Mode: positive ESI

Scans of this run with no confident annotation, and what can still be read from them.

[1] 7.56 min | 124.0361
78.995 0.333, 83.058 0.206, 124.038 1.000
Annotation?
Best ion formula, uncertain: C4H7NNaO2+. A better scan would help confirm this.

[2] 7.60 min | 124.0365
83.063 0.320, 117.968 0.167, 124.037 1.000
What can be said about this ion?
Best ion formula, uncertain: C4H7NNaO2+. A better scan would help confirm this.

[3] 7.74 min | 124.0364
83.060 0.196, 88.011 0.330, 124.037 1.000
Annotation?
Best ion formula, uncertain: C4H7NNaO2+. A better scan would help confirm this.

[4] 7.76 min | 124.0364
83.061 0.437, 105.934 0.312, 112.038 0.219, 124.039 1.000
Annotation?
Best ion formula, uncertain: C4H7NNaO2+. A better scan would help confirm this.

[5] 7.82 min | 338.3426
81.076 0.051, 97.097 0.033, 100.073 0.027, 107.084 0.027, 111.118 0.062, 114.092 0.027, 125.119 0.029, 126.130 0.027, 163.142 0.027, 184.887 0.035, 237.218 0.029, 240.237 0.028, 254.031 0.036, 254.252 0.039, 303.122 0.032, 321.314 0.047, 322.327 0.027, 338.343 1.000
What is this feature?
Probably FA 22:1 amide, C22H43NO, as [M+H]+.

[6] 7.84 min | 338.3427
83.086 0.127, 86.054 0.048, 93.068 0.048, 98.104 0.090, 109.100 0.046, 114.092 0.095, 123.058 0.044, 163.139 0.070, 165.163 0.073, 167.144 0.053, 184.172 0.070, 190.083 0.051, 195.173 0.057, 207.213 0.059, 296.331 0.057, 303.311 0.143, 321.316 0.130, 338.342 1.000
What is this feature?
Best ion formula, uncertain: C22H44NO+.

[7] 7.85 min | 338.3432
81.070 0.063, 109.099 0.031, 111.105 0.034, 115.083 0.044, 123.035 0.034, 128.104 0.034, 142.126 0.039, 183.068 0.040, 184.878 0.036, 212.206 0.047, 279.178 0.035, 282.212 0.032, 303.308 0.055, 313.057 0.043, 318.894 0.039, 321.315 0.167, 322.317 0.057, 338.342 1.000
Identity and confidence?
Best ion formula, uncertain: C22H44NO+.

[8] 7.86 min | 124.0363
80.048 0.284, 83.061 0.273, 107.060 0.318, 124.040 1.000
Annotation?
Best ion formula, uncertain: C4H7NNaO2+. A better scan would help confirm this.

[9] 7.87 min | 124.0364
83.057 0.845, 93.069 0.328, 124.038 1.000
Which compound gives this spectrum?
Best ion formula, uncertain: C4H7NNaO2+. A better scan would help confirm this.

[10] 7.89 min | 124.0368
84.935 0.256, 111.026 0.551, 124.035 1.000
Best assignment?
Best ion formula, uncertain: C4H7NNaO2+. A better scan would help confirm this.

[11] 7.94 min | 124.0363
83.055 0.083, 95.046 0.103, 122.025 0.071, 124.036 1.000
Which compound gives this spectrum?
Best ion formula, uncertain: C4H7NNaO2+. A better scan would help confirm this.

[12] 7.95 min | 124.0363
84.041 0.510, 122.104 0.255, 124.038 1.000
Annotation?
Best ion formula, uncertain: C4H7NNaO2+. A better scan would help confirm this.

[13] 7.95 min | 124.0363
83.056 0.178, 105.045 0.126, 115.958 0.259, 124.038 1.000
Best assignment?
Best ion formula, uncertain: C4H7NNaO2+. A better scan would help confirm this.

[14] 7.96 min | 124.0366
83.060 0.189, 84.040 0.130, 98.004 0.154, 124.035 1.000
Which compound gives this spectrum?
Best ion formula, uncertain: C4H7NNaO2+. A better scan would help confirm this.

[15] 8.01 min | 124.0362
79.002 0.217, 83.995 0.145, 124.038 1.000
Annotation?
Best ion formula, uncertain: C4H7NNaO2+. A better scan would help confirm this. (p = 0.64)

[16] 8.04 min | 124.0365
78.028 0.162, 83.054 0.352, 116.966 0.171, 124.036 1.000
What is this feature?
Best ion formula, uncertain: C4H7NNaO2+. A better scan would help confirm this.

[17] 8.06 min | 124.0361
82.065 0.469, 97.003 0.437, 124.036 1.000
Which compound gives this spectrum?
Best ion formula, uncertain: C4H7NNaO2+. A better scan would help confirm this.

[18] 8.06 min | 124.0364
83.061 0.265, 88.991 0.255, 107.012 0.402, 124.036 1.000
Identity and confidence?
Best ion formula, uncertain: C4H7NNaO2+. A better scan would help confirm this.

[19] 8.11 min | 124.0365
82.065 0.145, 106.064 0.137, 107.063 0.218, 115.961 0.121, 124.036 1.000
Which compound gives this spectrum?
Best ion formula, uncertain: C4H7NNaO2+. A better scan would help confirm this.

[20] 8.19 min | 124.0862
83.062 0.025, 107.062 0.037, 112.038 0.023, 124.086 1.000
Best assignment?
Composition C6H10N3+; not identified further. A better scan would help confirm this.

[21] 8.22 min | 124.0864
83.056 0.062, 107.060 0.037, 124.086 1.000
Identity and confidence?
Composition C6H10N3+; not identified further. A better scan would help confirm this.

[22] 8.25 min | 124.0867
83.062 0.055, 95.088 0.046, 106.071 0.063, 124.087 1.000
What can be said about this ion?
Best ion formula, uncertain: C6H10N3+.

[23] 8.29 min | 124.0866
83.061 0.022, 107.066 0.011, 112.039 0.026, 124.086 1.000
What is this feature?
Composition C6H10N3+; not identified further. A better scan would help confirm this.

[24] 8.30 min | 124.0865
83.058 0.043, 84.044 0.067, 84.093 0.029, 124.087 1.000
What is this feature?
Composition C6H10N3+; not identified further. A better scan would help confirm this.

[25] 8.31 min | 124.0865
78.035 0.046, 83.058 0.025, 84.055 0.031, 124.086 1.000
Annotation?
Composition C6H10N3+; not identified further. A better scan would help confirm this.
